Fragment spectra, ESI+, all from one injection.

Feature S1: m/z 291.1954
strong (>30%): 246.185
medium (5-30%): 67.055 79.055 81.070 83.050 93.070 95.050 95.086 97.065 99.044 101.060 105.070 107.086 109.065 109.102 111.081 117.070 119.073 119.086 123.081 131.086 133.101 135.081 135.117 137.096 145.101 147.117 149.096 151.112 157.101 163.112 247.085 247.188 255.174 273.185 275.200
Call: The ion is C18H27O3+. Some main peaks are unassigned, so the spectrum may be mixed. Retention 205 s.

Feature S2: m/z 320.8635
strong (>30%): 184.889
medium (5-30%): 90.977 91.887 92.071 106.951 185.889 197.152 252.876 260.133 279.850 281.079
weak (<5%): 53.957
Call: Reads as inorganic or metal-containing ion. Retention 496 s.

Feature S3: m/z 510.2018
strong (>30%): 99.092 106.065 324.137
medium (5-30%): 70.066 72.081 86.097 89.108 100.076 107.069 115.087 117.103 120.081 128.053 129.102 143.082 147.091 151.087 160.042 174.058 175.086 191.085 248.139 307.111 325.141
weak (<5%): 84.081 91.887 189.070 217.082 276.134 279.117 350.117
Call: By mass alone: 151.087 C8H11N2O+, 147.091 C9H11N2+, 143.082 C6H11N2O2+, 129.102 C6H13N2O+, 120.081 C8H10N+, 117.103 C5H13N2O+, 115.087 C5H11N2O+, 106.065 C7H8N+, 100.076 C5H10NO+, 99.092 C5H11N2+, 89.108 C4H13N2+, 86.097 C5H12N+. Candidate ion formulas, none certain: C22H32N5O7S+ (89% of fragment height). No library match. Retention 154 s.

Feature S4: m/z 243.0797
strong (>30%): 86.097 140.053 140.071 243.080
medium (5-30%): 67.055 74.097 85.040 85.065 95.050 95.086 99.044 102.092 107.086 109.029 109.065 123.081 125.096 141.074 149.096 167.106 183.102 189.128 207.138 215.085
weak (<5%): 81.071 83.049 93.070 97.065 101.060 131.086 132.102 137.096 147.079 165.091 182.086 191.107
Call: Losses from the precursor: CO to 215.085. Candidate ion formulas, none certain: C10H15N2O3S+ (88% of fragment height). If right, neutral C10H14N2O3S, [M+H]+. If C10H15N2O3S+: peaks explained: 215.085 C9H15N2O2S+, 183.102 C10H15O3+, 167.106 C10H15O2+, 165.091 C10H13O2+, 149.096 C10H13O+, 140.071 C7H10NO2+, 140.053 C7H10NS+, 137.096 C9H13O+, 131.086 C10H11+, 125.096 C8H13O+, 123.081 C8H11O+, 109.065 C7H9O+, 109.029 C6H5O2+, 107.086 C8H11+, 102.092 C5H12NO+, 101.060 C5H9O2+, 99.044 C5H7O2+, 97.065 C6H9O+, 95.086 C7H11+, 95.050 C6H7O+, 93.070 C7H9+, 86.097 C5H12N+, 85.065 C5H9O+, 85.040 C3H5N2O+, 83.049 C5H7O+, 81.071 C6H9+, 74.097 C4H12N+, 67.055 C5H7+. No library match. Retention 123 s.

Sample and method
Organism or sample type: Homo sapiens
Acquired on: Q Exactive
Study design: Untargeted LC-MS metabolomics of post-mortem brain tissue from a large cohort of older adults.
Material: brain tissue
Data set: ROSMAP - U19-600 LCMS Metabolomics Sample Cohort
Tags: brain
